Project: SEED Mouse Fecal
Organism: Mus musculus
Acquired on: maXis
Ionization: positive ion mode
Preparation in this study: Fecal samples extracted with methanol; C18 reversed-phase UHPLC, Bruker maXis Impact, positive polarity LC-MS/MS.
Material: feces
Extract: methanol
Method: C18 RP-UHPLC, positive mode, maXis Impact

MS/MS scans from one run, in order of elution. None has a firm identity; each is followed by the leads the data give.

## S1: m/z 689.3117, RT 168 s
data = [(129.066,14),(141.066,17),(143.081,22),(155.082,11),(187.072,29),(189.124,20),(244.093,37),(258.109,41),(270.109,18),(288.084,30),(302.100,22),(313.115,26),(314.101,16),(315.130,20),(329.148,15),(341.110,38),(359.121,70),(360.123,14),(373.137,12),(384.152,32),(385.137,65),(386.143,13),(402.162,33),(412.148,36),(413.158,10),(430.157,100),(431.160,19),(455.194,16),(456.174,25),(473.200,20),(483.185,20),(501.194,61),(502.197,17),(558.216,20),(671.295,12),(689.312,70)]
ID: Tentative composition C27H45N8O13+. Estimated probability 0.69.
Peaks:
  689.312 C27H45N8O13+ precursor
  671.295 C27H43N8O12+ (loss of H2O)
  189.124 C8H17N2O3+
  155.082 C7H11N2O2+
  143.081 C6H11N2O2+
  141.066 C6H9N2O2+
  129.066 C5H9N2O2+

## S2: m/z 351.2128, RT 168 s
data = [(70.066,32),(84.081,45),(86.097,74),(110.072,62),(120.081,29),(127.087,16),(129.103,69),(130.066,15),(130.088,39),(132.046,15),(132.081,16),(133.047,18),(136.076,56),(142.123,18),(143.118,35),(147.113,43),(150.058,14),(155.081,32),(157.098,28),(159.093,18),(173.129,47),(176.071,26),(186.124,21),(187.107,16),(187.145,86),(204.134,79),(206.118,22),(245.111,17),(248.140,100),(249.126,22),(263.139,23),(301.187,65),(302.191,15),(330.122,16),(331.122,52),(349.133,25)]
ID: Small ions: 132.081 C9H10N+, 130.066 C9H8N+, 120.081 C8H10N+, 86.097 C5H12N+, 84.081 C5H10N+, 70.066 C4H8N+. Possible markers: 130.066 (indole methylene), 120.081 (phenylalanine immonium), 86.097 (leucine or isoleucine immonium). Candidate ion formulas, none certain: C15H31N2O7+, score 0.11.

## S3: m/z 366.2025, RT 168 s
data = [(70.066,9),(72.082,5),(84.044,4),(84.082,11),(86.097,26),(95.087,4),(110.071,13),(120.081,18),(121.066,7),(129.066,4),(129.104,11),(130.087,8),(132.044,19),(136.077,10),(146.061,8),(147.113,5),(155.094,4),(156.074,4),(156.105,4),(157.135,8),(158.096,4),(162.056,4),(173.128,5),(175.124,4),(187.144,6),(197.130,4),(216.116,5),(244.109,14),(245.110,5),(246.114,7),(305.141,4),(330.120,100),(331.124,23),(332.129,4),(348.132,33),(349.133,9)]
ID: Likely formula C18H27N3O5 ([M+H]+, ion C18H28N3O5+). Much of the strong signal is not assigned to this ion.

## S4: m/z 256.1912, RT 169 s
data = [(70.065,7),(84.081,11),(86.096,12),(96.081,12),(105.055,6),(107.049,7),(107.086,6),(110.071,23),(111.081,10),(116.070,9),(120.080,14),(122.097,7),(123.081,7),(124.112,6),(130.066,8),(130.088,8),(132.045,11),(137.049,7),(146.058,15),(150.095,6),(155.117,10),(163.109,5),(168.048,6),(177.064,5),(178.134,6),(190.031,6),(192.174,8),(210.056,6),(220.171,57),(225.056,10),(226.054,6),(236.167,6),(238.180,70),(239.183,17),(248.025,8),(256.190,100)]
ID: Tentative composition C14H26NO3+. Estimated probability 0.79.
Peaks:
  256.190 C14H26NO3+ precursor
  238.180 C14H24NO2+ (loss of H2O)
  220.171 C14H22NO+ (loss of 2 H2O)
  192.174 C13H22N+ (loss of CH2O2 + H2O)
  130.066 C9H8N+
  124.112 C8H14N+
  123.081 C8H11O+
  122.097 C8H12N+
  120.080 C8H10N+
  116.070 C5H10NO2+
  111.081 C7H11O+
  107.086 C8H11+
  107.049 C7H7O+
  105.055 C4H9O3+
  96.081 C6H10N+
  86.096 C5H12N+
  84.081 C5H10N+
  70.065 C4H8N+

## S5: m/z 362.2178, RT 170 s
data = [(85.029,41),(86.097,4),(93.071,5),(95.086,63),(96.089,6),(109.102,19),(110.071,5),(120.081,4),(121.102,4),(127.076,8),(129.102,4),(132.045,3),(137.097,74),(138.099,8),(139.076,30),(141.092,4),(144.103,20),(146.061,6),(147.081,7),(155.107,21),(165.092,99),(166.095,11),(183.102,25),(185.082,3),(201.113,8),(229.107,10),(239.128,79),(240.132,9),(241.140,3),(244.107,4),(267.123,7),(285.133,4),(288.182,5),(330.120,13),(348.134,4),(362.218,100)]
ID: Tentatively the lipid CAR 10:1;O3 (C17H31NO7, [M+H]+). Estimated probability 0.62.
Peaks:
  362.218 C17H32NO7+ precursor
  288.182 C14H26NO5+ (loss of C3H6O2)
  285.133 C14H21O6+ (loss of C3H11NO)
  267.123 C14H19O5+ (loss of C3H13NO2)
  229.107 C11H17O5+
  201.113 C10H17O4+
  183.102 C10H15O3+
  165.092 C10H13O2+
  155.107 C9H15O2+
  147.081 C10H11O+
  146.061 C9H8NO+
  144.103 C7H14NO2+
  139.076 C8H11O2+
  137.097 C9H13O+
  127.076 C7H11O2+
  121.102 C9H13+
  109.102 C8H13+
  95.086 C7H11+
  93.071 C7H9+
  86.097 C5H12N+
  85.029 C4H5O2+

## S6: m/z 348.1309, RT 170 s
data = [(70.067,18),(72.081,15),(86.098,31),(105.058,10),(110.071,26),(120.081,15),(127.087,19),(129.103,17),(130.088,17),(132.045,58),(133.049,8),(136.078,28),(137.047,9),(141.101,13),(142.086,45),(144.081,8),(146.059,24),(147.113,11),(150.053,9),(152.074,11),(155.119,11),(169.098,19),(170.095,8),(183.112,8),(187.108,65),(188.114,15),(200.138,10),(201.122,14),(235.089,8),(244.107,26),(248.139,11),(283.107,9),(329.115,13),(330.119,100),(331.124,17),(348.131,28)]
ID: Neutral losses: H2O to 330.119. Small ions: 130.088 C6H12NO2+, 86.098 C5H12N+, 72.081 C4H10N+, 70.067 C4H8N+. Possible markers: 86.098 (leucine or isoleucine immonium), 70.067 (proline immonium).

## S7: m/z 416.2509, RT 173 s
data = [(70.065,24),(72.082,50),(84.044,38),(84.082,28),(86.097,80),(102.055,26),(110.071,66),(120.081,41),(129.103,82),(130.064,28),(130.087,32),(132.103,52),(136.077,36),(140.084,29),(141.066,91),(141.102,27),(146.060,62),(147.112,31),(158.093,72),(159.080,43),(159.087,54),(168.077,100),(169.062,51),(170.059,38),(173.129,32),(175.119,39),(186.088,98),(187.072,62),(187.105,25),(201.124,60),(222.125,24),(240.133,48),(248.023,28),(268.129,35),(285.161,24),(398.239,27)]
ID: Neutral losses: H2O to 398.239. Small ions: 147.112 C6H15N2O2+, 120.081 C8H10N+, 102.055 C4H8NO2+, 86.097 C5H12N+, 84.082 C5H10N+, 72.082 C4H10N+, 70.065 C4H8N+. Possible markers: 120.081 (phenylalanine immonium), 86.097 (leucine or isoleucine immonium), 84.082 (lysine or pipecolate immonium). Candidate ion formulas, none certain: C18H34N5O6+, score 0.23.

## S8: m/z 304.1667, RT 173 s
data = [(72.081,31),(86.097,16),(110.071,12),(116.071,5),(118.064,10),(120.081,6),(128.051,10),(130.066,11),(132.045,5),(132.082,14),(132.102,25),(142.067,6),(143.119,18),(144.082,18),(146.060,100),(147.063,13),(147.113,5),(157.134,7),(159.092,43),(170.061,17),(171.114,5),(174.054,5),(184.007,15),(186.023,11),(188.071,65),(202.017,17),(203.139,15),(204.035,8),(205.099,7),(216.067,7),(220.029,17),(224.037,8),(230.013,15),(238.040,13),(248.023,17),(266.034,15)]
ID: [M+H]+ of C16H21N3O3; probably Val-trp, CC(C)C(N)C(=O)NC(Cc1c[nH]c2ccccc12)C(=O)O or a near isomer. Class: Carboxylic acids and derivatives. A better scan would help confirm this. Estimated probability 0.76.
Structure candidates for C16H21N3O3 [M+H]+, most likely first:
  tryptophylvaline, CC(C)C(NC(=O)C(N)Cc1c[nH]c2ccccc12)C(=O)O: 30%
  Val-trp, CC(C)C(N)C(=O)NC(Cc1c[nH]c2ccccc12)C(=O)O: 24%
  2-(2-aminopentanoylamino)-3-(1H-indol-3-yl)propanoic acid, CCCC(N)C(=O)NC(Cc1c[nH]c2ccccc12)C(=O)O: 4%
  none of these: 42%
Peaks:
  216.067 C12H10NO3+ (loss of C4H12N2)
  205.099 C11H13N2O2+ (loss of C5H9NO)
  188.071 C11H10NO2+
  174.054 C10H8NO2+
  171.114 C8H15N2O2+
  170.061 C11H8NO+
  159.092 C10H11N2+
  157.134 C8H17N2O+
  147.113 C6H15N2O2+
  146.060 C9H8NO+
  144.082 C10H10N+
  143.119 C7H15N2O+
  142.067 C10H8N+
  132.102 C6H14NO2+
  132.082 C9H10N+
  132.045 C8H6NO+
  130.066 C9H8N+
  128.051 C9H6N+
  120.081 C8H10N+
  116.071 C5H10NO2+
  110.071 C5H8N3+
  86.097 C5H12N+
  72.081 C4H10N+

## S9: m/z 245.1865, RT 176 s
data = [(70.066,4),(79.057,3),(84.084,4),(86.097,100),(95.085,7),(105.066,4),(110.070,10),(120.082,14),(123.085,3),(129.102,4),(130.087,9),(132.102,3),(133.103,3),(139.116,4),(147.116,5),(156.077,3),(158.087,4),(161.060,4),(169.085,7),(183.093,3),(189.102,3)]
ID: [M+H]+ of C12H24N2O3; probably H-Ile-Leu-OH, CCC(C)C(N)C(=O)NC(CC(C)C)C(=O)O or a near isomer. Estimated probability 0.72.
Structure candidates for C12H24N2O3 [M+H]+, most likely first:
  Leucylleucine, CC(C)CC(N)C(=O)NC(CC(C)C)C(=O)O: 30%
  H-Leu-Ile-OH, CCC(C)C(NC(=O)C(N)CC(C)C)C(=O)O: 8%
  H-Ile-Leu-OH, CCC(C)C(N)C(=O)NC(CC(C)C)C(=O)O: 6%
  Isoleucylisoleucine, CCC(C)C(N)C(=O)NC(C(=O)O)C(C)CC: 4%
  none of these: 52%
Peaks:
  147.116 C11H15+ (loss of CH10N2O3)
  130.087 C6H12NO2+
  120.082 C8H10N+
  95.085 C7H11+
  86.097 C5H12N+
  70.066 C4H8N+

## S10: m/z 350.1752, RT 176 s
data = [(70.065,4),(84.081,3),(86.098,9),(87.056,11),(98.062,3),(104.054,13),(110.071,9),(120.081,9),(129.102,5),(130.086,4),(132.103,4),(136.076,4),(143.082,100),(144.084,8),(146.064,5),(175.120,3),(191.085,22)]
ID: [M+H]+ of C14H27N3O5S; a weak lead is Ser-Met-Leu, CSCCC(NC(=O)C(N)CO)C(=O)NC(CC(C)C)C(=O)O or something close to it. Class: Carboxylic acids and derivatives. Estimated probability 0.51.
Structure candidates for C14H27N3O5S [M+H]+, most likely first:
  Ser-Met-Leu, CSCCC(NC(=O)C(N)CO)C(=O)NC(CC(C)C)C(=O)O: 11%
  Ser-Met-Ile, CCC(C)C(NC(=O)C(CCSC)NC(=O)C(N)CO)C(=O)O: 5%
  none of these: 84%
Peaks:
  191.085 C7H15N2O2S+
  146.064 C6H12NOS+
  143.082 C6H11N2O2+
  130.086 C6H12NO2+
  129.102 C6H13N2O+
  120.081 C8H10N+
  110.071 C5H8N3+
  104.054 C4H10NS+
  87.056 C3H7N2O+
  86.098 C5H12N+
  70.065 C4H8N+

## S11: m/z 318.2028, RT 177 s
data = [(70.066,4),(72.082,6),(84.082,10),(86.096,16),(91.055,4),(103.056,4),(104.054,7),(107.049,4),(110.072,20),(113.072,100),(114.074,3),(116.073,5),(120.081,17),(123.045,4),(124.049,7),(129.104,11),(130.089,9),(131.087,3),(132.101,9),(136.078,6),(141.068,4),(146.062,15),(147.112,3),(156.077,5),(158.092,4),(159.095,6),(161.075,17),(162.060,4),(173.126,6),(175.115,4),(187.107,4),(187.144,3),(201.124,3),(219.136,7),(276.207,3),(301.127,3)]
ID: Tentative composition C14H28N3O5+. Estimated probability 0.70.
Peaks:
  219.136 C9H19N2O4+ (loss of C5H9NO)
  156.077 C6H10N3O2+
  132.101 C6H14NO2+
  129.104 C6H13N2O+
  120.081 C8H10N+
  113.072 C5H9N2O+
  110.072 C5H8N3+
  107.049 C7H7O+
  103.056 C8H7+
  86.096 C5H12N+
  84.082 C5H10N+
  72.082 C4H10N+
  70.066 C4H8N+

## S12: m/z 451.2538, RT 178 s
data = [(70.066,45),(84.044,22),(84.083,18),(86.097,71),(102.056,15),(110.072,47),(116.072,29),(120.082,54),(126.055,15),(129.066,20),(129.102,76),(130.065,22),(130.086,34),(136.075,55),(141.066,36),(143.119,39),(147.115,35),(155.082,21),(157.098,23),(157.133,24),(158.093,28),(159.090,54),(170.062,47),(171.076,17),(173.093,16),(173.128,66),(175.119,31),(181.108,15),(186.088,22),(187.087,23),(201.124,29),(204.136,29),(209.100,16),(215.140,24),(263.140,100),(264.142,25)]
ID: Small ions: 120.082 C8H10N+, 116.072 C5H10NO2+, 102.056 C4H8NO2+, 86.097 C5H12N+, 70.066 C4H8N+. Possible markers: 120.082 (phenylalanine immonium), 86.097 (leucine or isoleucine immonium), 70.066 (proline immonium).

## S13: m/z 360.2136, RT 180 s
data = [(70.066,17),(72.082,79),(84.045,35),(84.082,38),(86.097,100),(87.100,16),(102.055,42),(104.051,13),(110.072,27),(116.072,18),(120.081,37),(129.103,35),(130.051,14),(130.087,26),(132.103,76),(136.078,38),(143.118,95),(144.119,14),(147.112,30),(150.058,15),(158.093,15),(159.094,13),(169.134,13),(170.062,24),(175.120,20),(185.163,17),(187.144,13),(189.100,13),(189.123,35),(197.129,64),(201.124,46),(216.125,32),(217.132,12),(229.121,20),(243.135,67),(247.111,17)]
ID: Likely formula C16H29N3O6 ([M+H]+, ion C16H30N3O6+). A better scan would help confirm this. Estimated probability 0.89.
Structure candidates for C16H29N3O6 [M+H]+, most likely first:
  Val-Glu-Leu, CC(C)CC(NC(=O)C(CCC(=O)O)NC(=O)C(N)C(C)C)C(=O)O: 11%
  Val-Glu-Ile, CCC(C)C(NC(=O)C(CCC(=O)O)NC(=O)C(N)C(C)C)C(=O)O: 4%
  Glu-Val-Leu, CC(C)CC(NC(=O)C(NC(=O)C(N)CCC(=O)O)C(C)C)C(=O)O: 4%
  none of these: 81%
Peaks:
  243.135 C11H19N2O4+
  216.125 C10H18NO4+
  201.124 C9H17N2O3+
  197.129 C10H17N2O2+
  189.123 C8H17N2O3+
  187.144 C9H19N2O2+
  170.062 C11H8NO+
  169.134 C9H17N2O+
  158.093 C6H12N3O2+
  147.112 C6H15N2O2+
  143.118 C7H15N2O+
  132.103 C6H14NO2+
  130.087 C6H12NO2+
  130.051 C5H8NO3+
  129.103 C6H13N2O+
  120.081 C8H10N+
  116.072 C5H10NO2+
  110.072 C5H8N3+
  102.055 C4H8NO2+
  86.097 C5H12N+
  84.082 C5H10N+
  84.045 C4H6NO+
  72.082 C4H10N+
  70.066 C4H8N+

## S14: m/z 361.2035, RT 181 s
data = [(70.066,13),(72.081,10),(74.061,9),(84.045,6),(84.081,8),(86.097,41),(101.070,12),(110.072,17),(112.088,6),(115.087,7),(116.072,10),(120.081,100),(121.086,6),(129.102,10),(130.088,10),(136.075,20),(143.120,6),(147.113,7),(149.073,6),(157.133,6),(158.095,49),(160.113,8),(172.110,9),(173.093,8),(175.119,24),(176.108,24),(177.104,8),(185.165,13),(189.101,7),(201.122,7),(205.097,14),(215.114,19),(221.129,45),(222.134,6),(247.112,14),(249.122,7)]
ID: Small ions: 160.113 C11H14N+, 143.120 C7H15N2O+, 120.081 C8H10N+, 116.072 C5H10NO2+, 115.087 C5H11N2O+, 101.070 C4H9N2O+, 86.097 C5H12N+, 84.081 C5H10N+, 84.045 C4H6NO+, 74.061 C3H8NO+, 72.081 C4H10N+, 70.066 C4H8N+. Possible markers: 120.081 (phenylalanine immonium), 86.097 (leucine or isoleucine immonium).

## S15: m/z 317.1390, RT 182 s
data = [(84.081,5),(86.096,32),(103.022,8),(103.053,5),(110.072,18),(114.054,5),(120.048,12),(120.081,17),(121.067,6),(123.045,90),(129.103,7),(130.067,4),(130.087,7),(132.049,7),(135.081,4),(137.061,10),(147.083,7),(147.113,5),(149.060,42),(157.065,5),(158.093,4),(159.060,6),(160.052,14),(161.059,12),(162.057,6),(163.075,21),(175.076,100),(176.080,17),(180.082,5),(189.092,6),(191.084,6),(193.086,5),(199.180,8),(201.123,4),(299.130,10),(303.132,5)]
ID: Neutral losses: H2O to 299.130. Small ions: 86.096 C5H12N+, 84.081 C5H10N+. Possible markers: 86.096 (leucine or isoleucine immonium).

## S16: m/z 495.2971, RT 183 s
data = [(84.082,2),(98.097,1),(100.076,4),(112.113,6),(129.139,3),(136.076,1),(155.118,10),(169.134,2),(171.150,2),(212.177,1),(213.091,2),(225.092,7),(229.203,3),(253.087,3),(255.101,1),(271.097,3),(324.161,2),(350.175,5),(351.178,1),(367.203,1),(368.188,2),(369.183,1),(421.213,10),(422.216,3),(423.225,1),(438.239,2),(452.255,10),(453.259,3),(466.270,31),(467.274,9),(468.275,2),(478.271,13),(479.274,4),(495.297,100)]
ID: Likely formula C28H38N4O4 ([M+H]+, ion C28H39N4O4+). Estimated probability 0.77.
Structure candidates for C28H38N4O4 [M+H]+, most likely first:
  O=C1CC2NCCCNCCCCN(CCCN1)C(=O)CCc1ccc(O)c(c1)Oc1ccc2cc1 (in silico): 17%
  none of these: 83%
Peaks:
  495.297 C28H39N4O4+ precursor
  478.271 C28H36N3O4+ (loss of NH3)
  466.270 C27H36N3O4+ (loss of CH3N)
  452.255 C26H34N3O4+ (loss of C2H5N)
  438.239 C25H32N3O4+ (loss of C3H7N)
  421.213 C25H29N2O4+ (loss of C3H10N2)
  368.188 C22H26NO4+
  350.175 C22H24NO3+
  324.161 C20H22NO3+
  253.087 C16H13O3+
  229.203 C11H25N4O+
  225.092 C15H13O2+
  213.091 C14H13O2+
  171.150 C9H19N2O+
  169.134 C9H17N2O+
  155.118 C8H15N2O+
  136.076 C8H10NO+
  129.139 C7H17N2+
  112.113 C7H14N+
  100.076 C5H10NO+
  98.097 C6H12N+
  84.082 C5H10N+
